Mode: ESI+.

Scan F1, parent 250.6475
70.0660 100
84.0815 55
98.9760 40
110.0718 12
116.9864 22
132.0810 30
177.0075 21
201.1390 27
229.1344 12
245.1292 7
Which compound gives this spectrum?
Formula: undetermined. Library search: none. tR 4.6 min.

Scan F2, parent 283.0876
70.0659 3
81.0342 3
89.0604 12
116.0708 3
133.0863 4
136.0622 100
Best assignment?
Formula: undetermined. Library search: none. tR 4.7 min.

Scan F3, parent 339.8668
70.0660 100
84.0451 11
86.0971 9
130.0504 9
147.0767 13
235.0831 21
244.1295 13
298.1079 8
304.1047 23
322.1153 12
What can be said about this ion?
By mass alone: 130.0504 C5H8NO3+, 86.0971 C5H12N+, 84.0451 C4H6NO+. Formula: undetermined. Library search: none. tR 4.7 min.

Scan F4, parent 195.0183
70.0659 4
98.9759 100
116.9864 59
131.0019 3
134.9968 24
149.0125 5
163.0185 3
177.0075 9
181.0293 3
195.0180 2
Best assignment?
Reads as calcium adduct ion (CaC4H11O6+). Confidence 0.76. tR 4.7 min.

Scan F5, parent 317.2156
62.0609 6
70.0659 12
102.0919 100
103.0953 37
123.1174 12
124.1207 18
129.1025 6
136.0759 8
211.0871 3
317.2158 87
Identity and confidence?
Tentative composition C16H30NO5+. What was isolated is the M+1 isotope of that ion. Confidence 0.70. tR 4.7 min.

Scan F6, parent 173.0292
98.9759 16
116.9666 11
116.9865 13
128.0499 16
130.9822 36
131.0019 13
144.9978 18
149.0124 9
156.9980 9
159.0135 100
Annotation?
Reads as magnesium adduct ion (MgC4H6N4ONa+). Confidence 0.83. tR 4.7 min.

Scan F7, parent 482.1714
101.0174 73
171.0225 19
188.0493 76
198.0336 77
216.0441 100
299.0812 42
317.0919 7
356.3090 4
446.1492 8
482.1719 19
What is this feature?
Formula: undetermined. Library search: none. tR 4.7 min.

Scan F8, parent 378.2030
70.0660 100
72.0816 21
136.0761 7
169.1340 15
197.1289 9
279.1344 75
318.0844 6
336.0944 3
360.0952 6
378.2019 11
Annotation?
Main product ions: 279.1344 C14H19N2O4+, 70.0660 C4H8N+. [M+H]+ of C19H27N3O5; a weak lead is Val-Pro-Tyr, CC(C)C(N)C(=O)N1CCCC1C(=O)NC(Cc1ccc(O)cc1)C(=O)O or something close to it. Likely class: Carboxylic acids and derivatives. Confidence 0.67. tR 4.9 min.
Chance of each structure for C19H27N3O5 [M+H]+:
- 0.67 Val-Pro-Tyr, CC(C)C(N)C(=O)N1CCCC1C(=O)NC(Cc1ccc(O)cc1)C(=O)O
- 0.33 something else

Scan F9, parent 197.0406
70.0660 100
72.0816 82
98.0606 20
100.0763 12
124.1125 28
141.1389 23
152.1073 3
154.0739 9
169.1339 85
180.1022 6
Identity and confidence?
Reads as inorganic or metal-containing ion. This scan alone may not settle the call. Confidence 0.78. tR 5.0 min.

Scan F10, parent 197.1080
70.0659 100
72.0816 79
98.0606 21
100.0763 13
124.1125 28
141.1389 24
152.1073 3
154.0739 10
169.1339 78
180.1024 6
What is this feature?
Formula: undetermined. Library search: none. tR 5.0 min.

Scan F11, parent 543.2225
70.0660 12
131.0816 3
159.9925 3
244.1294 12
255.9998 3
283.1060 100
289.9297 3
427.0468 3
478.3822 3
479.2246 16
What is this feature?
[2M+Na]+ of C14H16N2O3; a weak lead is cyclo(tyrosyl-prolyl), O=C1NC(Cc2ccc(O)cc2)C(=O)N2CCCC12 or something close to it. This ion alone may not settle the call. Confidence 0.61. tR 5.0 min.

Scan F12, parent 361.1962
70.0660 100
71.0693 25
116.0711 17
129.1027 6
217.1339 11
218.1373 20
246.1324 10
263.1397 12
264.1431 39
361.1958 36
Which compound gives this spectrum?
[M+H]+ of C19H25N3O4; a weak lead is Pro-Pro-Phe, O=C(O)C(Cc1ccccc1)NC(=O)C1CCCN1C(=O)C1CCCN1 or something close to it. Likely class: Polypeptides. What was isolated is the M+1 isotope of that ion. Confidence 0.51. tR 5.1 min.

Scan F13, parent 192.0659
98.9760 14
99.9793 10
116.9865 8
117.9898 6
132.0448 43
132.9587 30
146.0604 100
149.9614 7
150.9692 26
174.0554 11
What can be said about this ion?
Losses from the precursor: H2O to 174.0554, CH2O2 to 146.0604, C2H4O2 to 132.0448. Tentative composition C10H10NO3+. The call may need more than this one scan. Confidence 0.84. tR 5.1 min.
Chance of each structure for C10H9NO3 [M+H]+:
- 0.19 (2-oxo-2,3-dihydro-1H-indol-3-yl)acetic acid, O=C(O)CC1C(O)=Nc2ccccc21
- 0.03 5-hydroxyindole-3-acetic acid, O=C(O)Cc1c[nH]c2ccc(O)cc12
- 0.78 something else

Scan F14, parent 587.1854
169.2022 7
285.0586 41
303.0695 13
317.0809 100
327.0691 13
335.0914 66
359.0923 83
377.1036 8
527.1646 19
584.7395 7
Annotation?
Losses from the precursor: C2H4O2 to 527.1646. Tentative formulas, best first: C32H31N2O7S+ (score 0.14, explains 68%); C34H28N4O4P+ (score 0.13, explains 65%). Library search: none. tR 5.1 min.

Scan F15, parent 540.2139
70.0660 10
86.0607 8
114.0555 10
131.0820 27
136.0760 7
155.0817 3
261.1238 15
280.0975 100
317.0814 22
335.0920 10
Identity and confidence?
By mass alone: 136.0760 C8H10NO+, 131.0820 C5H11N2O2+, 114.0555 C5H8NO2+, 86.0607 C4H8NO+. Tentative formulas, best first: C31H30N3O6+ (score 0.38, explains 87%). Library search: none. tR 5.1 min.

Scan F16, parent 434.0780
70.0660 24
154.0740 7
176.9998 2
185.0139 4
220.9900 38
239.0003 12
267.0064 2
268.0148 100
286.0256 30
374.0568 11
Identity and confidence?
Losses from the precursor: C2H4O2 to 374.0568. Formula: undetermined. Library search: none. tR 5.1 min.

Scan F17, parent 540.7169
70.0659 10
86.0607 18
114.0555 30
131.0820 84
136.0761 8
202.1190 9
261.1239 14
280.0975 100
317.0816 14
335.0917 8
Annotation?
By mass alone: 136.0761 C8H10NO+, 131.0820 C5H11N2O2+, 114.0555 C5H8NO2+, 86.0607 C4H8NO+. Formula: undetermined. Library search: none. tR 5.1 min.

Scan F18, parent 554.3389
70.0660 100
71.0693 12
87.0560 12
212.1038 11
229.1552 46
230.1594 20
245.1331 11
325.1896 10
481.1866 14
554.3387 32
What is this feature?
Ion C26H45N6O7+, likely [M+H]+ of C26H44N6O7; structure open. What was isolated is the M+1 isotope of that ion. Confidence 0.90. tR 5.2 min.

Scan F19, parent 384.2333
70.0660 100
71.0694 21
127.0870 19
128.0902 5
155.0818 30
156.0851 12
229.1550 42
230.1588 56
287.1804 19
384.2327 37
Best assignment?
Tentative composition C18H31N4O5+. What was isolated is the M+1 isotope of that ion. Confidence 0.58. tR 5.2 min.

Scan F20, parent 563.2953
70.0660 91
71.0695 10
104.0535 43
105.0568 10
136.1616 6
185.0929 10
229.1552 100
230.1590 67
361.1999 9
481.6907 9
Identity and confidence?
Ion C24H44N5O8S+, likely [M+H]+ of C24H43N5O8S; structure open. What was isolated is the M+1 isotope of that ion. Confidence 0.84. tR 5.3 min.

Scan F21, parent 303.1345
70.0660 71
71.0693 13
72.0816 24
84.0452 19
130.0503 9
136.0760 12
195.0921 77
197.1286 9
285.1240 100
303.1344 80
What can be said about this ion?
Losses from the precursor: H2O to 285.1240. Fragments: 285.1240 C16H17N2O3+, 195.0921 C13H11N2+, 72.0816 C4H10N+, 70.0660 C4H8N+. Tentatively Aspergillspin B, OCC(O)C(O)CC(O)c1nccc2c1[nH]c1ccccc12 (C16H18N2O4, [M+H]+). Confidence 0.52. tR 5.3 min.
Chance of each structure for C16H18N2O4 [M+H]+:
- 0.52 Aspergillspin B, OCC(O)C(O)CC(O)c1nccc2c1[nH]c1ccccc12
- 0.48 something else

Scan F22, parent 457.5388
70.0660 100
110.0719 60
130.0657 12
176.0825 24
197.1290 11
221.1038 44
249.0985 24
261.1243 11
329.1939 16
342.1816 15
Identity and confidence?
By mass alone: 130.0657 C9H8N+, 110.0719 C5H8N3+. Formula: undetermined. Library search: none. tR 5.3 min.

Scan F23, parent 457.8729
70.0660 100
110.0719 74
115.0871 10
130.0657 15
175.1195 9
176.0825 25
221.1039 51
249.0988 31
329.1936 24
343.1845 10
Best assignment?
By mass alone: 130.0657 C9H8N+, 115.0871 C5H11N2O+, 110.0719 C5H8N3+. Formula: undetermined. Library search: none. tR 5.3 min.

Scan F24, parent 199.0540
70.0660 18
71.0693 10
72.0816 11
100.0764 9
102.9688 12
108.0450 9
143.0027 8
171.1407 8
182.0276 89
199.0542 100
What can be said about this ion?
Losses from the precursor: NH3 to 182.0276. Ion C8H11N2O2S+, likely [M+H]+ of C8H10N2O2S; structure open. Confidence 0.84. tR 5.3 min.

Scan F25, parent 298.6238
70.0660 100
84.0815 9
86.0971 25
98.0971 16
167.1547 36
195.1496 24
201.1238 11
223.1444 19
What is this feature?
By mass alone: 98.0971 C6H12N+, 86.0971 C5H12N+, 84.0815 C5H10N+. Formula: undetermined. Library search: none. tR 5.4 min.

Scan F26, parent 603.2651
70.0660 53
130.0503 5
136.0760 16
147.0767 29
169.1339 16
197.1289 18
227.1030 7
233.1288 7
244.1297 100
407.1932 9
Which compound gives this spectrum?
By mass alone: 169.1339 C9H17N2O+, 147.0767 C5H11N2O3+, 136.0760 C8H10NO+. Formula: undetermined. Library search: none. tR 5.4 min.

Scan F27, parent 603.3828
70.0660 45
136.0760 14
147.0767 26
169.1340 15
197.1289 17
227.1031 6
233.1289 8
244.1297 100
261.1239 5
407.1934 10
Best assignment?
By mass alone: 169.1340 C9H17N2O+, 147.0767 C5H11N2O3+, 136.0760 C8H10NO+. Formula: undetermined. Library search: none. tR 5.4 min.

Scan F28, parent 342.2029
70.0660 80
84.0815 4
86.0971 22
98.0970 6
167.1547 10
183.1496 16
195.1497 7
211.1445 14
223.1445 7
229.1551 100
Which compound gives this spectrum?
Assigned ions: 229.1551 C11H21N2O3+, 183.1496 C10H19N2O+, 86.0971 C5H12N+, 70.0660 C4H8N+. Ion C16H28N3O5+, likely [M+H]+ of C16H27N3O5; structure open. Confidence 0.84. tR 5.5 min.

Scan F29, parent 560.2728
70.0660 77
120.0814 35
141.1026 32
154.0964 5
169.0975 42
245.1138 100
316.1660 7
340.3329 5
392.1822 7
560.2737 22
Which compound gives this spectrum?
Main product ions: 245.1138 C10H17N2O5+, 169.0975 C8H13N2O2+, 70.0660 C4H8N+. [M+H]+ of C27H37N5O8; a weak lead is CC(N)C(=O)N1CCCC1C(=O)NC(Cc1ccccc1)C(=O)N1CCCC1C(=O)NC(CCC(=O)O)C(=O)O or something close to it. Confidence 0.52. tR 5.5 min.
Chance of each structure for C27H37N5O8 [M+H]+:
- 0.43 CC(N)C(=O)N1CCCC1C(=O)NC(Cc1ccccc1)C(=O)N1CCCC1C(=O)NC(CCC(=O)O)C(=O)O
- 0.57 something else

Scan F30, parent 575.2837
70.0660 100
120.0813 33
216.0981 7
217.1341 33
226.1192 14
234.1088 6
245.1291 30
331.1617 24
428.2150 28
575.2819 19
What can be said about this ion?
Fragment formulas: 245.1291 C14H17N2O2+, 217.1341 C13H17N2O+, 120.0813 C8H10N+, 70.0660 C4H8N+. Likely NC(=O)CCC(NC(=O)C1CCCN1C(=O)C1CCCN1C(=O)C(N)Cc1ccccc1)C(=O)NC(CO)C(=O)O or a close isomer (C27H38N6O8, [M+H]+). Likely class: Polypeptides. Confidence 0.73. tR 5.6 min.
Chance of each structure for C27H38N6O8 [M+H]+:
- 0.73 NC(=O)CCC(NC(=O)C1CCCN1C(=O)C1CCCN1C(=O)C(N)Cc1ccccc1)C(=O)NC(CO)C(=O)O
- 0.27 something else

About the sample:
Organism or sample type: Pseudomonas baetica
MS platform: Q Exactive
Preparation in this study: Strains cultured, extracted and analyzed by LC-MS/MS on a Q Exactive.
Sample: strain: 04-6(1)
Title: Tiny Earth JGI strains Batch 1
